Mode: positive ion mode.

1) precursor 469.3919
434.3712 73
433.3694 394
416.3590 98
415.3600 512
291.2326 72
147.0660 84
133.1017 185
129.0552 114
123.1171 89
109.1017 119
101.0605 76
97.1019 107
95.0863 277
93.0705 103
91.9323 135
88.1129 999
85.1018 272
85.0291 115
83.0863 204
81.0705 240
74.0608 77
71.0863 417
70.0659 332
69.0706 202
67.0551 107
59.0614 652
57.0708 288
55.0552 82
Precursor loses 3 H2O to 415.3600. Small ions: 133.1017 C10H13+, 109.1017 C8H13+, 97.1019 C7H13+, 95.0863 C7H11+, 93.0705 C7H9+, 88.1129 C5H14N+, 85.1018 C6H13+, 85.0291 C4H5O2+, 83.0863 C6H11+, 81.0705 C6H9+, 74.0608 C3H8NO+, 71.0863 C5H11+, 70.0659 C4H8N+, 69.0706 C5H9+, 67.0551 C5H7+, 59.0614 C2H7N2+, 57.0708 C4H9+, 55.0552 C4H7+. Observed at 349 s.

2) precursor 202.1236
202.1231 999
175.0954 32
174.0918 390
[M+H]+ of C13H15NO; best candidate, uncertain: 6-ethoxy-2,4-dimethylquinoline, CCOc1ccc2nc(C)cc(C)c2c1. Class: Quinolines and derivatives. Observed at 350 s.
Peaks: m/z 174.0918 C11H12NO+; m/z 202.1231 C13H16NO+ precursor
Structure candidates for C13H15NO [M+H]+, most likely first: 6-ethoxy-2,4-dimethylquinoline, CCOc1ccc2nc(C)cc(C)c2c1 0.67; none of these 0.33

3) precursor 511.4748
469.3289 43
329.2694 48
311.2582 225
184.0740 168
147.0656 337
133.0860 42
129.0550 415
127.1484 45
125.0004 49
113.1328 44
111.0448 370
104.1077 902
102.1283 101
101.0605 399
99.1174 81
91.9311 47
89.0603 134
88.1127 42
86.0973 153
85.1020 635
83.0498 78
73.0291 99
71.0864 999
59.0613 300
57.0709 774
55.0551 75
Small ions: 104.1077 C5H14NO+, 102.1283 C6H16N+, 99.1174 C7H15+, 89.0603 C4H9O2+, 86.0973 C5H12N+, 85.1020 C6H13+, 73.0291 C3H5O2+, 71.0864 C5H11+, 59.0613 C2H7N2+, 57.0709 C4H9+, 55.0551 C4H7+. Observed at 350 s.

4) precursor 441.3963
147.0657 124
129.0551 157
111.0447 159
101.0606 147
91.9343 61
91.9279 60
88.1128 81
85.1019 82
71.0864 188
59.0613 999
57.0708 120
Ion C27H53O4+, likely [M+H]+ of C27H52O4; structure open. Some main peaks are unassigned, so the spectrum may be mixed. Observed at 352 s.

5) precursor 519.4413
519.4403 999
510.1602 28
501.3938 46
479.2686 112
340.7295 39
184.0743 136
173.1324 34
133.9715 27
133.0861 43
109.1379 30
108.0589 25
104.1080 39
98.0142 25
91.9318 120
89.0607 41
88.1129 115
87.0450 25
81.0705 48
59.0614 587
Tentative composition C31H60NaO4+. This ion alone may not settle the call. Observed at 353 s.

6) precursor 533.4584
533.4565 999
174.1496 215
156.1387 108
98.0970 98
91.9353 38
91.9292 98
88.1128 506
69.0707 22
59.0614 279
Tentative composition C32H62NaO4+. This ion alone may not settle the call. Observed at 354 s.

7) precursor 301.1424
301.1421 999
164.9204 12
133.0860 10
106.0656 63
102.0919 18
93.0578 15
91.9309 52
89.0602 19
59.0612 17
Small ions: 106.0656 C7H8N+, 89.0602 C4H9O2+, 59.0612 C2H7N2+. Observed at 356 s.

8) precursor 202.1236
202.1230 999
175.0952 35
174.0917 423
[M+H]+ of C13H15NO; best candidate, uncertain: 6-ethoxy-2,4-dimethylquinoline, CCOc1ccc2nc(C)cc(C)c2c1. Observed at 359 s.
Peaks: m/z 174.0917 C11H12NO+; m/z 202.1230 C13H16NO+ precursor
Structure candidates for C13H15NO [M+H]+, most likely first: 6-ethoxy-2,4-dimethylquinoline, CCOc1ccc2nc(C)cc(C)c2c1 0.67; none of these 0.33

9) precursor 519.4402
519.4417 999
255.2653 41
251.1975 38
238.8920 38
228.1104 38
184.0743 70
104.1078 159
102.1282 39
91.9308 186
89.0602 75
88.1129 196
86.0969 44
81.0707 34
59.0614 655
The ion is C31H60NaO4+. This ion alone may not settle the call. Some main peaks are unassigned, so the spectrum may be mixed. Observed at 362 s.

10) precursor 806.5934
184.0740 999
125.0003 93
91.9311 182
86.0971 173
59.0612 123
Tentatively the lipid PC 35:1;O2 (C43H84NO10P, [M+H]+). Observed at 362 s.
Peaks: m/z 86.0971 C5H12N+; m/z 125.0003 C2H6O4P+; m/z 184.0740 C5H15NO4P+

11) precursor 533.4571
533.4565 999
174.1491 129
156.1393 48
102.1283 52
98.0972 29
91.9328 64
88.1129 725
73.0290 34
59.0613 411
The ion is C32H62NaO4+. This ion alone may not settle the call. Some main peaks are unassigned, so the spectrum may be mixed. Observed at 363 s.

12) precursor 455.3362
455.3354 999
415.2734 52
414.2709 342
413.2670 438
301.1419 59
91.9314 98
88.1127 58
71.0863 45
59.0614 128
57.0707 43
Tentative composition C24H48NaO6+. This ion alone may not settle the call. Observed at 363 s.

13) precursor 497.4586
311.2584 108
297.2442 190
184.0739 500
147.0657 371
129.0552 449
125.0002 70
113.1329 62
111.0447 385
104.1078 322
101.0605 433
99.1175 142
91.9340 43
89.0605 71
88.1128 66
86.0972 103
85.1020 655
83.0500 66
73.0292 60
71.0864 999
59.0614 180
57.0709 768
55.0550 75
Small ions: 113.1329 C8H17+, 104.1078 C5H14NO+, 99.1175 C7H15+, 89.0605 C4H9O2+, 88.1128 C5H14N+, 86.0972 C5H12N+, 85.1020 C6H13+, 73.0292 C3H5O2+, 71.0864 C5H11+, 59.0614 C2H7N2+, 57.0709 C4H9+, 55.0550 C4H7+. Observed at 366 s.

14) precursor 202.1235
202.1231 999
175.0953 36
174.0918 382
[M+H]+ of C13H15NO; best candidate, uncertain: 6-ethoxy-2,4-dimethylquinoline, CCOc1ccc2nc(C)cc(C)c2c1. Class: Quinolines and derivatives. Observed at 368 s.
Peaks: m/z 174.0918 C11H12NO+; m/z 202.1231 C13H16NO+ precursor
Structure candidates for C13H15NO [M+H]+, most likely first: 6-ethoxy-2,4-dimethylquinoline, CCOc1ccc2nc(C)cc(C)c2c1 0.67; none of these 0.33

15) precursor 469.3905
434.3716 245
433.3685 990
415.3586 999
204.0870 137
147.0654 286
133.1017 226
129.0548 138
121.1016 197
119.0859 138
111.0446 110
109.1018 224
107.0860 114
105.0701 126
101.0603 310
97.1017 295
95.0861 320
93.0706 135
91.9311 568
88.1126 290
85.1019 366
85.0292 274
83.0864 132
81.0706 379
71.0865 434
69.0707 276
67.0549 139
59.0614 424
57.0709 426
Tentative composition C28H53O5+. A better scan would help confirm this. Observed at 371 s.
Peaks: m/z 57.0709 C4H9+; m/z 67.0549 C5H7+; m/z 69.0707 C5H9+; m/z 71.0865 C5H11+; m/z 81.0706 C6H9+; m/z 83.0864 C6H11+; m/z 85.0292 C4H5O2+; m/z 85.1019 C6H13+; m/z 93.0706 C7H9+; m/z 95.0861 C7H11+; m/z 97.1017 C7H13+; m/z 101.0603 C5H9O2+; m/z 105.0701 C8H9+; m/z 107.0860 C8H11+; m/z 109.1018 C8H13+; m/z 111.0446 C6H7O2+; m/z 119.0859 C9H11+; m/z 121.1016 C9H13+; m/z 129.0548 C6H9O3+; m/z 133.1017 C10H13+; m/z 147.0654 C6H11O4+; m/z 415.3586 C28H47O2+; m/z 433.3685 C28H49O3+

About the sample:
Organism or sample type: Homo sapiens
Acquired on: Q-Exactive
Study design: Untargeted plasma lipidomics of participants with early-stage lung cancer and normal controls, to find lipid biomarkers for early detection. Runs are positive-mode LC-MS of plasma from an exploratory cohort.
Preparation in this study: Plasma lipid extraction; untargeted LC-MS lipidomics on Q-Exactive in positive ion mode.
Material: plasma
Method: positive mode LC-MS, Q-Exactive
Clinical group: normal control
Title: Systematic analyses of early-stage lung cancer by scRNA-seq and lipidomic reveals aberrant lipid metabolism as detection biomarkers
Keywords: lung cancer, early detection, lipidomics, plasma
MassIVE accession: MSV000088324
